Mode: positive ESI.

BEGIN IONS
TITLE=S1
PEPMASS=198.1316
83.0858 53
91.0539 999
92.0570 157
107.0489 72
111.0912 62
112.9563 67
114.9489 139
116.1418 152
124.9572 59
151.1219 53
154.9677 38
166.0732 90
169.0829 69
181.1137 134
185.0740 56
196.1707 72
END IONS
Low-mass fragments fit 83.0858 C6H11+. No formula scored well. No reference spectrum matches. Retention time: 7.0 min.

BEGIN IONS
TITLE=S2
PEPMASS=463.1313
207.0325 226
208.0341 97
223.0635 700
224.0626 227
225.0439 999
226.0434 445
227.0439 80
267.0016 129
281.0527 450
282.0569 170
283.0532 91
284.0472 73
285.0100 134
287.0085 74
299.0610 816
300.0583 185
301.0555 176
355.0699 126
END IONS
No formula scored well. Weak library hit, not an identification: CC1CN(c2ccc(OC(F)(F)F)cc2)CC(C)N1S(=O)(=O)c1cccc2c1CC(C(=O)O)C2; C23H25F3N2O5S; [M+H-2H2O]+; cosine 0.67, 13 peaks. Retention time: 6.8 min.

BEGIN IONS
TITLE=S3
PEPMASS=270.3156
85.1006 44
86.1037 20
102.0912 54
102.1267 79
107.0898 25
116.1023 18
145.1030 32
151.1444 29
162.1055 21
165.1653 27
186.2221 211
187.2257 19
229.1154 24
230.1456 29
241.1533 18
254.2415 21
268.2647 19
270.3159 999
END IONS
The ion is C18H40N+. Retention time: 7.0 min.

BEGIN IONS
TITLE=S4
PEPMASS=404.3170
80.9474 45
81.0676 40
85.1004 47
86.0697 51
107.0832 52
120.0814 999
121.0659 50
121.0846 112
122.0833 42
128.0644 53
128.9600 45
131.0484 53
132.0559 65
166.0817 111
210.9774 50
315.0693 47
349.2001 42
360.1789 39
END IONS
The ion is C25H42NO3+. Retention time: 7.0 min.

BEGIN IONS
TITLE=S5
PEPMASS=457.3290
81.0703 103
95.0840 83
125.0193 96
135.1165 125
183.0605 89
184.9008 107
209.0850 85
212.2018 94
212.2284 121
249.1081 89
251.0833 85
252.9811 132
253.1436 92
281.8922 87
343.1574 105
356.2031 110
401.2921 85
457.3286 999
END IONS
Best ion formula, uncertain: C27H46NaO4+. Another ion of the same compound would help confirm this. Retention time: 6.9 min.

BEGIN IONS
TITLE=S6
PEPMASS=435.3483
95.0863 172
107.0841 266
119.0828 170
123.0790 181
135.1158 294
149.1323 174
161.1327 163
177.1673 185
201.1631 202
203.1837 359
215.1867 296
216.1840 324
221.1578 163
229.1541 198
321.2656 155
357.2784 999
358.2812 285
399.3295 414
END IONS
Best ion formula, uncertain: C27H47O4+. Much of the strong signal is not assigned to this ion. Retention time: 6.9 min.

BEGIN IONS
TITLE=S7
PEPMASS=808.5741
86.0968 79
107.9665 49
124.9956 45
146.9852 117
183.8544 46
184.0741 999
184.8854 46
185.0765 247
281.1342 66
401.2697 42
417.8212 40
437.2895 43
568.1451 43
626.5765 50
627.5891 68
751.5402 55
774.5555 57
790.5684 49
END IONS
Ion C42H83NO11P+, likely [M+H]+ of C42H82NO11P; structure open. Class: Glycerophospholipids. This scan alone may not settle the call. Estimated probability 0.71. Retention time: 6.8 min.
Candidates, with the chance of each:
- CCCCCCCCCCCCCCCC(=O)OCC(COP(=O)([O-])OCC[N+](C)(C)C)OC(=O)CCCCCCCC1OOC(CCCCCCCC)O1 as [M+H]+ (0.31)
- CCCCCCCCCCCCCCCC(=O)OCC(COP(=O)(O)OCC[N+](C)(C)C)OC(=O)CCCCCCCC1OOOC1CCCCCCCC as [M]+ (0.06)
- none of these (0.63)
Annotated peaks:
- 86.0968 = C5H12N+
- 184.0741 = C12H10NO+
- 437.2895 = C25H41O6+
- 627.5891 = C39H79O5+

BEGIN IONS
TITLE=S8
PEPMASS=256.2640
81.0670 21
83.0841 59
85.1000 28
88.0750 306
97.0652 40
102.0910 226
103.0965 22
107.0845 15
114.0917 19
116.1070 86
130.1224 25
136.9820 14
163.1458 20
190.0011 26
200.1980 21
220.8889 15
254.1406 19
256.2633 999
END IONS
[M+H]+ of C16H33NO; probably Palmitamide, CCCCCCCCCCCCCCCC(N)=O or a near isomer. Class: Fatty Acyls. Estimated probability 0.73. Retention time: 6.9 min.
Candidates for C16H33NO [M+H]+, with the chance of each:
- Palmitamide, CCCCCCCCCCCCCCCC(N)=O (0.73)
- none of these (0.27)
Annotated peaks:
- 85.1000 = C6H13+
- 88.0750 = C4H10NO+
- 97.0652 = C6H9O+
- 102.0910 = C5H12NO+
- 107.0845 = C8H11+
- 114.0917 = C6H12NO+
- 116.1070 = C6H14NO+
- 130.1224 = C7H16NO+
- 256.2633 = precursor

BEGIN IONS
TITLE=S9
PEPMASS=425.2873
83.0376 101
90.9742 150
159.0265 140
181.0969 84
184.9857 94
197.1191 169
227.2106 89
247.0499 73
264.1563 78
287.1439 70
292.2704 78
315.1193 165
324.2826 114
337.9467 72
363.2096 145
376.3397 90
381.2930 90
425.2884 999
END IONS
Best ion formula, uncertain: C22H42NaO6+. This scan alone may not settle the call. Retention time: 7.0 min.

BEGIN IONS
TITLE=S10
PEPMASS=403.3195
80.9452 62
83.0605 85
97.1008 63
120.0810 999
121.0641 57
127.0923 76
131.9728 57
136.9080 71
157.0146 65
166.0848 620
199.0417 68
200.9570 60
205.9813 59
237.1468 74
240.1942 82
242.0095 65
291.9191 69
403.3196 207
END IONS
Low-mass fragments fit 121.0641 C8H9O+, 120.0810 C8H10N+, 97.1008 C7H13+, 83.0605 C4H7N2+. No formula scored well. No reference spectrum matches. Retention time: 7.0 min.

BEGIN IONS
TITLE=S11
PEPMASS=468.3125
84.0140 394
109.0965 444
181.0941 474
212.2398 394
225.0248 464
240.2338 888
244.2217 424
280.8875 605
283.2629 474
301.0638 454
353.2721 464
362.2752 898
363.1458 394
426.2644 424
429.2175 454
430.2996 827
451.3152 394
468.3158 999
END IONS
Losses from the precursor: C3H6 to 426.2644. No formula scored well. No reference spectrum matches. Retention time: 6.9 min.

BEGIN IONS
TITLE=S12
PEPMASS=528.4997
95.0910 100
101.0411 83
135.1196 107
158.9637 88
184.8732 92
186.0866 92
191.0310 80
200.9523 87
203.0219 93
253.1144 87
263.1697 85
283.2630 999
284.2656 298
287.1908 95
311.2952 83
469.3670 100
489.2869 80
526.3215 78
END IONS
Best ion formula, uncertain: C32H66NO4+. Estimated probability 0.52. Retention time: 6.8 min.
Candidates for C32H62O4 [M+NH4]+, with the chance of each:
- 4-tetradecanoyloxybutyl tetradecanoate, CCCCCCCCCCCCCC(=O)OCCCCOC(=O)CCCCCCCCCCCCC (0.06)
- 5-tetradecanoyloxyoctadecanoic acid, CCCCCCCCCCCCCC(=O)OC(CCCCCCCCCCCCC)CCCC(=O)O (0.05)
- 4-tetradecanoyloxyoctadecanoic acid, CCCCCCCCCCCCCCC(CCC(=O)O)OC(=O)CCCCCCCCCCCCC (0.04)
- 3-tetradecanoyloxybutyl tetradecanoate, CCCCCCCCCCCCCC(=O)OCCC(C)OC(=O)CCCCCCCCCCCCC (0.03)
- diundecan-6-yl decanedioate, CCCCCC(CCCCC)OC(=O)CCCCCCCCC(=O)OC(CCCCC)CCCCC (0.03)
- none of these (0.79)
Annotated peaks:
- 283.2630 = C18H35O2+

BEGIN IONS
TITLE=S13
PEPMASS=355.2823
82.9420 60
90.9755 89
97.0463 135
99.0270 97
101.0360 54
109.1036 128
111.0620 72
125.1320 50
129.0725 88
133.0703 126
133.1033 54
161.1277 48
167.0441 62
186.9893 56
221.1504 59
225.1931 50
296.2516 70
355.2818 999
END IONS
Low-mass fragments fit 125.1320 C9H17+. No formula scored well. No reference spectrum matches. Retention time: 6.9 min.

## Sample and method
Source: Mobiluncus mulieris
MS platform: maXis
Sample: extract: methanol; method: polar C18 reverse phase, positive ESI, maXis Q-ToF; material: bacterial culture; time: 72 h anaerobic incubation; strain: Mobiluncus mulieris UPII 28_I; medium: fecal culture medium with bile salts
Project: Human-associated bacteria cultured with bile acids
